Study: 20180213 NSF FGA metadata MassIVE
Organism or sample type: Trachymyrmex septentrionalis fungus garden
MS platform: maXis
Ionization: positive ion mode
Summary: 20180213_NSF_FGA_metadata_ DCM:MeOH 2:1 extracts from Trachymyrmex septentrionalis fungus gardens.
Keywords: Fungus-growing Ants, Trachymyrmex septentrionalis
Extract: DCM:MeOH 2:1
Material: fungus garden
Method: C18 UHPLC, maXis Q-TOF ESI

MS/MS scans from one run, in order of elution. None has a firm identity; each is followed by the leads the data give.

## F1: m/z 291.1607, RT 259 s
123.0449  100 [C7H7O2+]
227.1442  30 [C16H19O+ (CH2O2 + H2O lost)]
159.1159  30 [C12H15+]
157.1037  16
107.0911  15
161.1360  13
199.1098  13 [C14H15O+ (C3H8O3 lost)]
245.1320  10
112.0369  10
170.1065  9
171.1118  9
187.1186  9
199.1601  9
217.1509  9
Result: Best ion formula, uncertain: C17H23O4+. A better scan would help confirm this.

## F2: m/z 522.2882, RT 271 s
486.2625  100
148.0031  74
119.0859  32 [C9H11+]
309.1063  14
520.3193  14
463.0436  13
343.2258  13
252.1387  12
459.1739  12
504.2747  12 [C26H43NNaO5S+ (H2O lost)]
353.2906  12
419.3104  12 [C24H44NaO4+]
211.0551  11
486.2038  11
Result: Best ion formula, uncertain: C26H45NNaO6S+. Likely class: Steroids and steroid derivatives.

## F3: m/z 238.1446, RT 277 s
178.1222  100 [C11H16NO+ (C2H4O2 lost)]
148.0835  22
109.0653  16 [C7H9O+]
136.1160  15
179.1215  13
150.1274  8 [C10H16N+ (C3H4O3 lost)]
148.1078  8
137.0918  7
150.0806  6
95.0975  6
108.0817  6 [C7H10N+]
121.0947  5
135.1134  4
107.0708  4 [C4H11O3+]
Result: Likely formula C13H19NO3 ([M+H]+, ion C13H20NO3+). A better scan would help confirm this.

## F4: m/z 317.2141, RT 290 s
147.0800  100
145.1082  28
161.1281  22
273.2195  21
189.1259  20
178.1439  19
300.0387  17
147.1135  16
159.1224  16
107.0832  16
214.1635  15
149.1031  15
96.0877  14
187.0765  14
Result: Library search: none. Formula: undetermined. Small ions: 159.1224 C6H15N4O+.

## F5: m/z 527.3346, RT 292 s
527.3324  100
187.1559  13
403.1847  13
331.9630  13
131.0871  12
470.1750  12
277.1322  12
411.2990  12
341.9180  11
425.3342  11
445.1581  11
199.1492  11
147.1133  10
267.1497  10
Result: Composition C30H48NaO6+; not identified further. Another ion of the same compound would help confirm this. Much of the strong signal is not assigned to this ion.

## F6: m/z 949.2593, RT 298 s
337.1070  100 [C20H17O5+]
325.1089  57 [C19H17O5+]
201.0568  50
287.0551  39 [C15H11O6+]
305.0762  31
305.1048  21 [C9H21O11+]
338.1071  19
273.0717  18
213.0642  18
147.0432  17 [C9H7O2+]
201.9517  16
119.0485  16 [C8H7O+]
355.1259  16
203.0658  16
Result: Best ion formula, uncertain: C43H49O24+.
Ranked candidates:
Cyanidin 3-[6-(6-sinapylglucosyl)-2-xylosylgalactoside], COc1cc(C=CC(=O)OCC2OC(OCC3OC(Oc4cc5c(O)cc(O)cc5[o+]c4-c4ccc(O)c(O)c4)C(OC4OCC(O)C(O)C4O)C(O)C3O)C(O)C(O)C2O)cc(OC)c1O as [M]+: 0.14
COc1cc(C=CC(=O)OCC2OC(OC3C(Oc4cc(O)c5c(=O)cc(-c6ccc(O)c(O)c6)oc5c4)OC(COC4OC(CO)C(O)C(O)C4O)C(O)C3O)C(O)C(O)C2O)ccc1O as [M+H]+ (in silico): 0.05
Cyanidin 3-(6''-ferulylsophoroside)-5-glucoside, COc1cc(C=CC(=O)OCC2OC(Oc3cc4c(OC5OC(CO)C(O)C(O)C5O)cc(O)cc4[o+]c3-c3ccc(O)c(O)c3)C(OC3OC(CO)C(O)C(O)C3O)C(O)C2O)ccc1O as [M]+: 0.04
COc1cc(C=CC(=O)OCC2OC(OCC3OC(Oc4cc5c(O)cc(O)cc5[o+]c4-c4ccc(O)c(O)c4)C(OCC4OC(O)C(O)C4O)C(O)C3O)C(O)C(O)C2O)cc(OC)c1O as [M]+: 0.03
none of these: 0.74

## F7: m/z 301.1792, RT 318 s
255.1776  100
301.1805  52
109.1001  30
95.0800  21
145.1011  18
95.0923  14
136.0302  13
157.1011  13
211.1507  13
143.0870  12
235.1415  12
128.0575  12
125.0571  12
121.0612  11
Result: Best ion formula, uncertain: C19H25O3+.

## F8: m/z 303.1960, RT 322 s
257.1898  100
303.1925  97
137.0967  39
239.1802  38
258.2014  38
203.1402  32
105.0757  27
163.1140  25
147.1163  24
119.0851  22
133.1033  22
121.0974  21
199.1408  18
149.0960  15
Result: Best ion formula, uncertain: C19H27O3+. Much of the strong signal is not assigned to this ion.

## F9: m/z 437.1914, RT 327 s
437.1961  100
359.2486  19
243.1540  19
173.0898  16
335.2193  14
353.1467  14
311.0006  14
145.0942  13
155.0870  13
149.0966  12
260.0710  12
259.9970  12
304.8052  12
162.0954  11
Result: Best ion formula, uncertain: C24H30NaO6+. Another ion of the same compound would help confirm this. Much of the strong signal is not assigned to this ion.

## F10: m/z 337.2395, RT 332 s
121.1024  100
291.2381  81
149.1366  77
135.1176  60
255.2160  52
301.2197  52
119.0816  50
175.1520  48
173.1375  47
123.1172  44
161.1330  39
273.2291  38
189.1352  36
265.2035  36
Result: Best ion formula, uncertain: C20H33O4+. Much of the strong signal is not assigned to this ion.

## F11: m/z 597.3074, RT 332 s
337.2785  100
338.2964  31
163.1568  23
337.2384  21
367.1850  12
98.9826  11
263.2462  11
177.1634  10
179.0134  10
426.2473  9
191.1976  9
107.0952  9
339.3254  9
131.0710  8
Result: Best ion formula, uncertain: C27H50O12P+. A better scan would help confirm this.

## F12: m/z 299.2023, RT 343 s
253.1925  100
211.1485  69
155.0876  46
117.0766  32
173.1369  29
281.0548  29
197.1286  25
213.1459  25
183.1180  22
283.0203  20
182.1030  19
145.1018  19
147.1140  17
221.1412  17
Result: Best ion formula, uncertain: C20H27O2+. Much of the strong signal is not assigned to this ion.

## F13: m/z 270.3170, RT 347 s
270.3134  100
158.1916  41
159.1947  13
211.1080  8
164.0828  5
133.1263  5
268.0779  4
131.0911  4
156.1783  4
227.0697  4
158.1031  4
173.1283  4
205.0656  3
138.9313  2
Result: Composition C18H40N+; not identified further. A better scan would help confirm this.

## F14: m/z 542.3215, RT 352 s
483.2467  100 [C25H40O7P+ (C3H9N lost)]
146.9830  37 [C4H4O4P+]
104.1093  35
484.2536  32
337.2748  27 [C21H37O3+]
542.3281  21 [precursor]
176.9950  9 [C5H6O5P+]
287.1635  9
260.1306  9
161.0860  8
419.0819  8
456.1902  8
500.1837  8
184.0839  8
Result: Best ion formula, uncertain: C28H49NO7P+. Likely class: Glycerophospholipids.

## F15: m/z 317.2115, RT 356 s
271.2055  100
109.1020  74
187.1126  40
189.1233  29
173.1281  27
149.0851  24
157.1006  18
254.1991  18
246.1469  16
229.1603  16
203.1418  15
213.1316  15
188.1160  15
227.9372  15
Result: Likely formula C20H28O3 ([M+H]+, ion C20H29O3+). Much of the strong signal is not assigned to this ion.

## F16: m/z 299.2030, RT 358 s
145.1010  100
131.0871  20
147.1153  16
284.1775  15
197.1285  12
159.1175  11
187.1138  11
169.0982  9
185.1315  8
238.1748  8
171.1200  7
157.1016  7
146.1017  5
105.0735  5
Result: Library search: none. Ranked ion formulas (unconfirmed): C17H31O2S+ (63% of fragment height). Small ions: 159.1175 C12H15+, 157.1016 C12H13+.

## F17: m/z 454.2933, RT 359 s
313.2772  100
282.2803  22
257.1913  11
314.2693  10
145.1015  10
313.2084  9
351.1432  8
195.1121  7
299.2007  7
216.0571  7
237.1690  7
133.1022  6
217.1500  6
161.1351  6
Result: Composition C21H45NO7P+; not identified further. Much of the strong signal is not assigned to this ion.

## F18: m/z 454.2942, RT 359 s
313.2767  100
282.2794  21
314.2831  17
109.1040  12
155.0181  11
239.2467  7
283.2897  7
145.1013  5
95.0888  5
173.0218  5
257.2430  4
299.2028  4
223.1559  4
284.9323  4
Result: Best ion formula, uncertain: C21H45NO7P+.

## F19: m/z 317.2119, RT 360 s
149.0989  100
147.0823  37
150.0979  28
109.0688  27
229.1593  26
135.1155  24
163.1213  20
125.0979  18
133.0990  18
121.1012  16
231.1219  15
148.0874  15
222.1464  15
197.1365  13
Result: Best ion formula, uncertain: C20H29O3+. Much of the strong signal is not assigned to this ion.

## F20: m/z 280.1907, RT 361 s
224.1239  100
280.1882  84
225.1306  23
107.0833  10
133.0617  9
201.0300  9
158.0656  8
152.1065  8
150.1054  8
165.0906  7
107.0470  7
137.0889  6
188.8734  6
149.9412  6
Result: Composition C16H26NO3+; not identified further. A better scan would help confirm this. Much of the strong signal is not assigned to this ion.

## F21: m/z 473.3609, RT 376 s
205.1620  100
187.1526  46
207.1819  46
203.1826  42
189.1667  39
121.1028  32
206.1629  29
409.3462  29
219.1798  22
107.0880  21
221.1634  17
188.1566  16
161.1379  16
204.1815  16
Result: Composition C30H49O4+; not identified further. Much of the strong signal is not assigned to this ion.

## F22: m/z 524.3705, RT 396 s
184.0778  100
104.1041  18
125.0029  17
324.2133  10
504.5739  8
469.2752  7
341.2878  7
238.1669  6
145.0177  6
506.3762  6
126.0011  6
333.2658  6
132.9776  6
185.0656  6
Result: Composition C26H55NO7P+; not identified further. Much of the strong signal is not assigned to this ion.

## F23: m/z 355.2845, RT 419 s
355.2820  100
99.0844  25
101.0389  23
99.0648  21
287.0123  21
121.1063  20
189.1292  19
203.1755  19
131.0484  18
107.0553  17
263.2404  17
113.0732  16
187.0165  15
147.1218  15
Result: Composition C21H39O4+; not identified further. A better scan would help confirm this. Much of the strong signal is not assigned to this ion.

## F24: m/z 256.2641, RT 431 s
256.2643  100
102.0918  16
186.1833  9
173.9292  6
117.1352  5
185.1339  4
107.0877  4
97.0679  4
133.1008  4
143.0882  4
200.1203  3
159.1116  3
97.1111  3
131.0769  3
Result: Composition C16H34NO+; not identified further. A better scan would help confirm this.

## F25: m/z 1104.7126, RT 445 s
682.6334  100 [C42H84NO5+]
683.6358  51
684.6406  19
664.6295  14
549.4749  6
680.6560  6 [C43H86NO4+]
382.2802  6 [C18H40NO7+]
627.4329  6 [C31H63O12+]
665.6322  6
680.6107  5 [C42H83NO3P+]
755.4453  5 [C36H67O16+]
809.4985  5 [C37H78O16P+]
457.4084  5
680.5560  5 [C37H79NO7P+]
Result: Likely formula C54H106NO19P ([M+H]+, ion C54H107NO19P+).
Ranked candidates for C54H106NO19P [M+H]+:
MIPC-D (C24), CCCCCCCCCCCCCCCCCCCCCC(O)C(O)C(=O)NC(COP(=O)(O)OC1C(O)C(O)C(O)C(O)C1OC1OC(CO)C(O)C(O)C1O)C(O)C(O)CCCCCCCCCCCCCC: 0.38
none of these: 0.62

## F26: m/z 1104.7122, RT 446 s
682.6278  100
683.6328  65
664.6165  20
659.2494  8 [C23H48O19P+]
684.6597  8 [C46H86NO2+]
615.2682  7
681.6631  7
217.1084  7
651.3629  7
680.6286  7
373.1859  7 [C18H29O8+]
1102.6343  6
233.0887  6
746.4268  6
Result: Best ion formula, uncertain: C54H107NO19P+.
Ranked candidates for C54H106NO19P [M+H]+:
MIPC-D (C24), CCCCCCCCCCCCCCCCCCCCCC(O)C(O)C(=O)NC(COP(=O)(O)OC1C(O)C(O)C(O)C(O)C1OC1OC(CO)C(O)C(O)C1O)C(O)C(O)CCCCCCCCCCCCCC: 0.20
none of these: 0.80

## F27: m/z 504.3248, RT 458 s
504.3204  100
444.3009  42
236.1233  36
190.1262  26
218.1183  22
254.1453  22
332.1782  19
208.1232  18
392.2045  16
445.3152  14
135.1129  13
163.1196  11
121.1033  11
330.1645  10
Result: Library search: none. Formula: undetermined. Precursor loses C2H4O2 to 444.3009.

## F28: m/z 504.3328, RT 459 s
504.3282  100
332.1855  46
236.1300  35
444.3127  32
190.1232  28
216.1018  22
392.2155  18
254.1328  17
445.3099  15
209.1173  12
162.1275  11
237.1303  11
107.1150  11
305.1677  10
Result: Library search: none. Formula: undetermined. Precursor loses C2H4O2 to 444.3127. Small ions: 162.1275 C11H16N+.

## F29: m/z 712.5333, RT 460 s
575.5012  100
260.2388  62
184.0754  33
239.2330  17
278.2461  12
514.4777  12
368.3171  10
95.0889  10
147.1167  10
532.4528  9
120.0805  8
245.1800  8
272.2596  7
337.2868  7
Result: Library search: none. Ranked ion formulas (unconfirmed): C38H75NNaO9+ (79% of fragment height). Small ions: 147.1167 C11H15+, 120.0805 C8H10N+.
